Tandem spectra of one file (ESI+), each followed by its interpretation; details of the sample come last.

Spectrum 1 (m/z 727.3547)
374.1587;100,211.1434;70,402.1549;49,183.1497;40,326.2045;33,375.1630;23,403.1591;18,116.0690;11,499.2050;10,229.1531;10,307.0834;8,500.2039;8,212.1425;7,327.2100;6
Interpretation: Fragments with one fitting formula: 116.0690 C5H10NO2+. No confident formula. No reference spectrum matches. Retention 333 s.

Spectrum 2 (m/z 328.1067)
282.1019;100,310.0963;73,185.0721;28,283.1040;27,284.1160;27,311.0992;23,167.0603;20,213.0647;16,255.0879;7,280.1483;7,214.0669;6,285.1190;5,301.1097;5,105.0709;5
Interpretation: Likely formula C20H13N3O2 ([M+H]+, ion C20H14N3O2+). Confidence 0.83. Retention 302 s.
Possible structures for C20H13N3O2 [M+H]+ (probability): 1-(1H-indol-3-yl)-9H-pyrido[3,4-b]indole-3-carboxylic acid, O=C(O)c1cc2c([nH]c3ccccc32)c(-c2c[nH]c3ccccc23)n1 45%; Bisindolylmaleimide, O=C1N=C(O)C(c2c[nH]c3ccccc23)=C1c1c[nH]c2ccccc12 3%; something else 52%
Peak formulas, by exact mass: m/z 310.0963 C20H12N3O+ (loss of H2O); m/z 284.1160 C19H14N3+ (loss of CO2); m/z 282.1019 C19H12N3+ (loss of CH2O2); m/z 213.0647 C12H9N2O2+; m/z 185.0721 C11H9N2O+; m/z 167.0603 C11H7N2+

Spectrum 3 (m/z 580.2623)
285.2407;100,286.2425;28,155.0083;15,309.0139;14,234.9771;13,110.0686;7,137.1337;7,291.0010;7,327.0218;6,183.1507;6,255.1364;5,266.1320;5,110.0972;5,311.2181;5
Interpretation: Ion formula probably C22H48NO12P2+. Class: Glycerophospholipids. A better scan would help confirm this. Confidence 0.89. Retention 334 s.
Peak formulas, by exact mass: m/z 327.0218 C6H17O11P2+; m/z 285.2407 C17H33O3+; m/z 137.1337 C10H17+; m/z 110.0972 C7H12N+

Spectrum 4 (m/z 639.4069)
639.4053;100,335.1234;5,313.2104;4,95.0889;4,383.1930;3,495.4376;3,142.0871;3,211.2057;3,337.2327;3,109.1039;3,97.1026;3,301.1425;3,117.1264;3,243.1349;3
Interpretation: Tentatively Nonoxynol-9, CCCCCCCCCc1ccc(OCCOCCOCCOCCOCCOCCOCCOCCOCCO)cc1 (C33H60O10, [M+Na]+). This ion alone may not settle the call. Confidence 0.52. Retention 429 s.
Peak formulas, by exact mass: m/z 639.4053 C33H60NaO10+ (precursor); m/z 383.1930 C16H31O10+; m/z 337.2327 C18H34NaO4+; m/z 313.2104 C19H30NaO2+; m/z 243.1349 C14H20NaO2+; m/z 211.2057 C14H27O+; m/z 117.1264 C7H17O+; m/z 97.1026 C7H13+

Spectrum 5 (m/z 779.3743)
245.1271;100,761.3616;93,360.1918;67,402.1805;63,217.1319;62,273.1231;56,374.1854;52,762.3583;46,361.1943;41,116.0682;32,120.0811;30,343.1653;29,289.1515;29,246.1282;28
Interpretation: Ion formula probably C43H51N6O8+. Confidence 0.51. Retention 301 s.
Peak formulas, by exact mass: m/z 762.3583 C43H48N5O8+ (loss of NH3); m/z 761.3616 C43H49N6O7+ (loss of H2O); m/z 273.1231 C15H17N2O3+; m/z 120.0811 C8H10N+

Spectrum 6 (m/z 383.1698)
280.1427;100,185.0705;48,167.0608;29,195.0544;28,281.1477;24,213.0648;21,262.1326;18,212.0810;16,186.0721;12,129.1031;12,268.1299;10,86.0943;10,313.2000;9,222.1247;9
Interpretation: Ion formula probably C20H23N4O4+. Confidence 0.67. Retention 327 s.
Peak formulas, by exact mass: m/z 280.1427 C17H18N3O+; m/z 268.1299 C12H18N3O4+; m/z 262.1326 C17H16N3+; m/z 222.1247 C11H16N3O2+; m/z 213.0648 C12H9N2O2+; m/z 212.0810 C12H10N3O+; m/z 195.0544 C12H7N2O+; m/z 185.0705 C11H9N2O+; m/z 167.0608 C11H7N2+; m/z 129.1031 C6H13N2O+

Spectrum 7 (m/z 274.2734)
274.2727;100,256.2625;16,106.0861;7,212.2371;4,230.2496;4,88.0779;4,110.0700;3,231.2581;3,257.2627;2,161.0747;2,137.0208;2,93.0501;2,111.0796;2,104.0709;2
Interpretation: Ion formula probably C16H36NO2+. Confidence 0.90. Retention 319 s.
Possible structures (probability): Lauryldiethanolamine, CCCCCCCCCCCCN(CCO)CCO as [M+H]+ 16%; Palmitic acid, CCCCCCCCCCCCCCCC(=O)O as [M+NH4]+ 8%; something else 76%
Peak formulas, by exact mass: m/z 274.2727 C16H36NO2+ (precursor); m/z 256.2625 C16H34NO+ (loss of H2O); m/z 230.2496 C14H32NO+ (loss of C2H4O); m/z 212.2371 C14H30N+ (loss of C2H6O2); m/z 111.0796 C7H11O+; m/z 106.0861 C4H12NO2+; m/z 104.0709 C4H10NO2+

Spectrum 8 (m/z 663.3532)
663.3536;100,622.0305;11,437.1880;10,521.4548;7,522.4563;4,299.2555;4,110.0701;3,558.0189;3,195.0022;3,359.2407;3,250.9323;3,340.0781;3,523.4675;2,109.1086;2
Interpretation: Ion formula probably C30H56NaO14+. This ion alone may not settle the call. Confidence 0.66. Retention 368 s.
Peak formulas, by exact mass: m/z 663.3536 C30H56NaO14+ (precursor); m/z 437.1880 C15H33O14+; m/z 299.2555 C18H35O3+

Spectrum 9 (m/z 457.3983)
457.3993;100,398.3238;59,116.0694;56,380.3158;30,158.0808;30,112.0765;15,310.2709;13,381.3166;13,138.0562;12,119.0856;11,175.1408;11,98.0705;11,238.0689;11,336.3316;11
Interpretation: Precursor loses C3H9N to 398.3238. Fragments with one fitting formula: 116.0694 C5H10NO2+. Formula candidates: C26H53N2O4+ (59% of fragment height). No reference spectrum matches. Retention 392 s.

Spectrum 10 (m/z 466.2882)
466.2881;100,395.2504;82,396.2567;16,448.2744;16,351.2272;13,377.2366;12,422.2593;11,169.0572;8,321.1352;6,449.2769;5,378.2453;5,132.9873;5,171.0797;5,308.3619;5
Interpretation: Likely formula C22H41N3O6 ([M+Na]+, ion C22H41N3NaO6+). A better scan would help confirm this. Confidence 0.87. Retention 357 s.
Peak formulas, by exact mass: m/z 466.2881 C22H41N3NaO6+ (precursor); m/z 448.2744 C22H39N3NaO5+ (loss of H2O); m/z 422.2593 C20H37N3NaO5+ (loss of C2H4O); m/z 169.0572 C5H10N2NaO3+; m/z 132.9873 C2HN2O5+

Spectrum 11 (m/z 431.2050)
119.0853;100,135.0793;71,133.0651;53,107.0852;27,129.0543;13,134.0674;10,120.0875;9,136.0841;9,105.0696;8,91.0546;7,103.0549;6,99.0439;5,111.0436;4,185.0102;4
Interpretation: Ion formula probably C24H31O7+. Confidence 0.58. Retention 352 s.
Peak formulas, by exact mass: m/z 185.0102 C7H5O6+; m/z 135.0793 C9H11O+; m/z 133.0651 C9H9O+; m/z 129.0543 C6H9O3+; m/z 119.0853 C9H11+; m/z 111.0436 C6H7O2+; m/z 107.0852 C8H11+; m/z 105.0696 C8H9+; m/z 103.0549 C8H7+; m/z 99.0439 C5H7O2+; m/z 91.0546 C7H7+

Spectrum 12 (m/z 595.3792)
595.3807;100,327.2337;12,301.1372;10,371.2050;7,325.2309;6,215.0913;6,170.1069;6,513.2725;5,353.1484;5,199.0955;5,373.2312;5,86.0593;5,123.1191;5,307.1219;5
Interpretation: Ion formula probably C31H56NaO9+. This ion alone may not settle the call. Retention 432 s.

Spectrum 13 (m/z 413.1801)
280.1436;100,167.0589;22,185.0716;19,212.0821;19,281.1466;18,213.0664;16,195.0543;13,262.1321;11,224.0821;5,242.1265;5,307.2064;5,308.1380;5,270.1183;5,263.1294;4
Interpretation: Likely formula C21H24N4O5 ([M+H]+, ion C21H25N4O5+). Class: Carboxylic acids and derivatives. Confidence 0.77. Retention 315 s.
Peak formulas, by exact mass: m/z 308.1380 C18H18N3O2+; m/z 280.1436 C17H18N3O+; m/z 262.1321 C17H16N3+; m/z 224.0821 C13H10N3O+; m/z 213.0664 C12H9N2O2+; m/z 212.0821 C12H10N3O+; m/z 195.0543 C12H7N2O+; m/z 185.0716 C11H9N2O+; m/z 167.0589 C11H7N2+

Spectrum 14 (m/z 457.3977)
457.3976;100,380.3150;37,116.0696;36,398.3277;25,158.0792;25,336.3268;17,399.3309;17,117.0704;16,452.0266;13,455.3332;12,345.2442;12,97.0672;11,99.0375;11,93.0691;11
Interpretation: Precursor loses C3H9N to 398.3277. Fragments with one fitting formula: 116.0696 C5H10NO2+. Formula candidates: C26H53N2O4+ (51% of fragment height). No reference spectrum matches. Retention 393 s.

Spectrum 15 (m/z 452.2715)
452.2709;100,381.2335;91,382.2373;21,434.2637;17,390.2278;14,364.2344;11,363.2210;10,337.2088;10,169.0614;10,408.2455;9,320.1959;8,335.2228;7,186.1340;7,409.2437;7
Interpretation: Likely formula C21H39N3O6 ([M+Na]+, ion C21H39N3NaO6+). A better scan would help confirm this. Confidence 0.86. Retention 339 s.
Peak formulas, by exact mass: m/z 452.2709 C21H39N3NaO6+ (precursor); m/z 434.2637 C21H37N3NaO5+ (loss of H2O); m/z 390.2278 C20H33NNaO5+ (loss of CH6N2O); m/z 381.2335 C18H34N2NaO5+ (loss of C3H5NO)

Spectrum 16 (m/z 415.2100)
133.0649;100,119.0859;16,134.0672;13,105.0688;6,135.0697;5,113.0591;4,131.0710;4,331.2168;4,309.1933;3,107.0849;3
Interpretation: Ion formula C24H31O6+; adduct and structure open. A better scan would help confirm this. Confidence 0.90. Retention 386 s.
Possible structures for C24H30O6 [M+H]+ (probability): Dimethyldibenzylidene sorbitol, Cc1ccc(C2OC3COC(c4ccc(C)c(C)c4)OC3C(C(O)CO)O2)cc1C 7%; CCc1ccc(C2OC3COC(c4ccc(CC)cc4)OC3C(C(O)CO)O2)cc1 4%; something else 89%
Peak formulas, by exact mass: m/z 133.0649 C9H9O+; m/z 119.0859 C9H11+; m/z 113.0591 C6H9O2+; m/z 105.0688 C8H9+

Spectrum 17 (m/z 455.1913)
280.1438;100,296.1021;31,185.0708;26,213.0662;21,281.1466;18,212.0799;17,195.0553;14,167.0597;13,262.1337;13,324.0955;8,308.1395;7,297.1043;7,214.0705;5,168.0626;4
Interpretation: Ion formula probably C23H27N4O6+. Confidence 0.53. Retention 320 s.
Peak formulas, by exact mass: m/z 324.0955 C17H14N3O4+; m/z 308.1395 C18H18N3O2+; m/z 296.1021 C16H14N3O3+; m/z 280.1438 C17H18N3O+; m/z 262.1337 C17H16N3+; m/z 213.0662 C12H9N2O2+; m/z 195.0553 C12H7N2O+; m/z 185.0708 C11H9N2O+; m/z 167.0597 C11H7N2+

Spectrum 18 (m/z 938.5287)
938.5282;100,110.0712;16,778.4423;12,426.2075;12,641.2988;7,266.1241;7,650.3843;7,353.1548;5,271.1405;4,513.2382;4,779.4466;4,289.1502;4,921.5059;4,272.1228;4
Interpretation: Likely formula C42H71N11O13 ([M+H]+, ion C42H72N11O13+). Confidence 0.83. Retention 310 s.
Possible structures for C42H71N11O13 [M+H]+ (probability): CCCCCCCCCCCCCC(=O)NC(CO)C(=O)NCC(=O)NC(C)C(=O)NC(CO)C(=O)NC(Cc1cnc[nH]1)C(=O)NC(CCC(N)=O)C(=O)NC(CCC(N)=O)C(=O)OC (in silico) 10%; something else 90%
Peak formulas, by exact mass: m/z 938.5282 C42H72N11O13+ (precursor); m/z 921.5059 C42H69N10O13+ (loss of NH3); m/z 110.0712 C5H8N3+

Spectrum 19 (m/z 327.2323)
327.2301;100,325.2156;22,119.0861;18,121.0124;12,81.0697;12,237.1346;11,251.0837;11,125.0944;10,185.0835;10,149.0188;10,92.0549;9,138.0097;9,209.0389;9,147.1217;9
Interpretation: Ion formula probably C22H31O2+. Retention 422 s.

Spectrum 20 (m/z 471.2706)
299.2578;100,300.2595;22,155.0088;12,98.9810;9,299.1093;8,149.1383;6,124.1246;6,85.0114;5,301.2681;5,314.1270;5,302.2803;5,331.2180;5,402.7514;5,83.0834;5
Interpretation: Probably LPG 15:0, C21H43O9P, as [M+H]+. Confidence 0.75. Retention 373 s.
Peak formulas, by exact mass: m/z 299.2578 C18H35O3+; m/z 155.0088 C3H8O5P+

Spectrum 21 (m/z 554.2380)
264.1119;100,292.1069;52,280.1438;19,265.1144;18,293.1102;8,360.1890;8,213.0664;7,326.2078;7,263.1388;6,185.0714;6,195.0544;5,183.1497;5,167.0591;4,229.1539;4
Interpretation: Ion formula probably C31H32N5O5+. Confidence 0.53. Retention 306 s.
Peak formulas, by exact mass: m/z 360.1890 C19H26N3O4+; m/z 263.1388 C14H19N2O3+; m/z 229.1539 C11H21N2O3+; m/z 213.0664 C12H9N2O2+; m/z 195.0544 C12H7N2O+; m/z 185.0714 C11H9N2O+; m/z 183.1497 C10H19N2O+; m/z 167.0591 C11H7N2+

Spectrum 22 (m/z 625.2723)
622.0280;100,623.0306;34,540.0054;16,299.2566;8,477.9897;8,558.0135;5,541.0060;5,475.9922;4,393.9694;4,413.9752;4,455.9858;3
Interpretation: Ion formula probably C24H51O14P2+. A better scan would help confirm this. Some main peaks are unassigned, so the spectrum may be mixed. Retention 339 s.

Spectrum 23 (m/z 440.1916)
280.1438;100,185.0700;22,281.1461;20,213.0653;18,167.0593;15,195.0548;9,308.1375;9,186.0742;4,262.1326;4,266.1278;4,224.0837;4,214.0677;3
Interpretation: Likely formula C22H25N5O5 ([M+H]+, ion C22H26N5O5+). Confidence 0.79. Retention 305 s.
Possible structures for C22H25N5O5 [M+H]+ (probability): CC(C)CC(NC(=O)c1cc2c(cn1)[nH]c1ccccc12)C(=O)NC(CC(N)=O)C(=O)O (in silico) 18%; something else 82%
Peak formulas, by exact mass: m/z 213.0653 C12H9N2O2+; m/z 195.0548 C12H7N2O+; m/z 185.0700 C11H9N2O+; m/z 167.0593 C11H7N2+

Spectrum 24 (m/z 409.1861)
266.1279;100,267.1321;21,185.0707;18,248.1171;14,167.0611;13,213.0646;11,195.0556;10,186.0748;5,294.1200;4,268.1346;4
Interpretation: [M+H]+ of C22H24N4O4; a weak lead is CC(C)C(NC(=O)c1cc2c(cn1)[nH]c1ccccc12)C(=O)N1CCCC1C(=O)O or something close to it. Confidence 0.63. Retention 329 s.
Possible structures for C22H24N4O4 [M+H]+ (probability): CC(C)C(NC(=O)c1cc2c(cn1)[nH]c1ccccc12)C(=O)N1CCCC1C(=O)O 63%; something else 37%
Peak formulas, by exact mass: m/z 266.1279 C16H16N3O+; m/z 248.1171 C16H14N3+; m/z 213.0646 C12H9N2O2+; m/z 195.0556 C12H7N2O+; m/z 185.0707 C11H9N2O+; m/z 167.0611 C11H7N2+

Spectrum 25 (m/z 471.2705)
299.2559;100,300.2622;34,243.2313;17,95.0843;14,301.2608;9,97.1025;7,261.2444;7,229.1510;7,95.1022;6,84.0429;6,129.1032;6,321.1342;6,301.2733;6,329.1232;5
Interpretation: Probably LPG 15:0, C21H43O9P, as [M+H]+. Confidence 0.75. Retention 368 s.
Peak formulas, by exact mass: m/z 321.1342 C10H26O9P+; m/z 301.2733 C18H37O3+; m/z 299.2559 C18H35O3+; m/z 261.2444 C15H33O3+; m/z 243.2313 C15H31O2+; m/z 97.1025 C7H13+; m/z 95.0843 C7H11+

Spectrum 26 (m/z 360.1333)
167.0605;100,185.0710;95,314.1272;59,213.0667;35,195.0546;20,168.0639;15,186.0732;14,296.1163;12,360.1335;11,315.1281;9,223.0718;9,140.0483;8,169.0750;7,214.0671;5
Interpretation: Likely O=C(NC(Cc1ccccc1)C(=O)O)c1nccc2c1[nH]c1ccccc12 (C21H17N3O3, [M+H]+). Class: Carboxylic acids and derivatives. Confidence 0.73. Retention 359 s.
Possible structures for C21H17N3O3 [M+H]+ (probability): O=C(NC(Cc1ccccc1)C(=O)O)c1nccc2c1[nH]c1ccccc12 73%; O=C(NC(Cc1ccccc1)C(=O)O)c1cc2c(cn1)[nH]c1ccccc12 6%; something else 21%
Peak formulas, by exact mass: m/z 360.1335 C21H18N3O3+ (precursor); m/z 314.1272 C20H16N3O+ (loss of CH2O2); m/z 296.1163 C20H14N3+ (loss of CH2O2 + H2O); m/z 213.0667 C12H9N2O2+; m/z 195.0546 C12H7N2O+ (*C(=O)c1nccc2c1[nH]c1ccccc12); m/z 185.0710 C11H9N2O+; m/z 169.0750 C11H9N2+ (*c1nccc2c1[nH]c1ccccc12); m/z 167.0605 C11H7N2+ (*c1nccc2c1[nH]c1ccccc12); m/z 140.0483 C10H6N+

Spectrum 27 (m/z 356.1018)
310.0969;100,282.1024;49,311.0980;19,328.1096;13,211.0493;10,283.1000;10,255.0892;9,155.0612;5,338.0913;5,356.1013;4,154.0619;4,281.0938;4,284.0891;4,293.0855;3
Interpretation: [M+H]+ of C21H13N3O3; a weak lead is Pityriacitrin B, O=C(O)c1cc2c([nH]c3ccccc32)c(C(=O)c2c[nH]c3ccccc23)n1 or something close to it. Confidence 0.51. Retention 356 s.
Possible structures for C21H13N3O3 [M+H]+ (probability): Pityriacitrin B, O=C(O)c1cc2c([nH]c3ccccc32)c(C(=O)c2c[nH]c3ccccc23)n1 43%; O=C(O)c1cc2c([nH]c3ccccc32)c(=O)c(-c2c[nH]c3ccccc23)n1 10%; something else 47%
Peak formulas, by exact mass: m/z 356.1013 C21H14N3O3+ (precursor); m/z 338.0913 C21H12N3O2+ (loss of H2O); m/z 328.1096 C20H14N3O2+ (loss of CO); m/z 310.0969 C20H12N3O+ (loss of CH2O2); m/z 282.1024 C19H12N3+ (loss of C2H2O3); m/z 211.0493 C12H7N2O2+; m/z 155.0612 C10H7N2+

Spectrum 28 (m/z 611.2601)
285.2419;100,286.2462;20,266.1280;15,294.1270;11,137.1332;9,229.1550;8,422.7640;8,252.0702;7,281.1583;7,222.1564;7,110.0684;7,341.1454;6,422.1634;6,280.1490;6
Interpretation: Fragments with one fitting formula: 137.1332 C10H17+. No confident formula. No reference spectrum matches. Retention 323 s.

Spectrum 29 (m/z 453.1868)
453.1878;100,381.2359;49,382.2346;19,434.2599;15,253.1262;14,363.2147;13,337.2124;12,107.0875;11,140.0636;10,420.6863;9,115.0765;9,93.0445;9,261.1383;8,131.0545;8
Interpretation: Ion formula probably C24H30NaO7+. This ion alone may not settle the call. Retention 337 s.

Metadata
Source given for the study: environmental samples
Acquired on: maXis
Preparation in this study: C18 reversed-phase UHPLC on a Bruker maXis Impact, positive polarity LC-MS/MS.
Setting: cave
Material: bacterial isolate
Data set: Cave Bacteria Metabolic Profiling
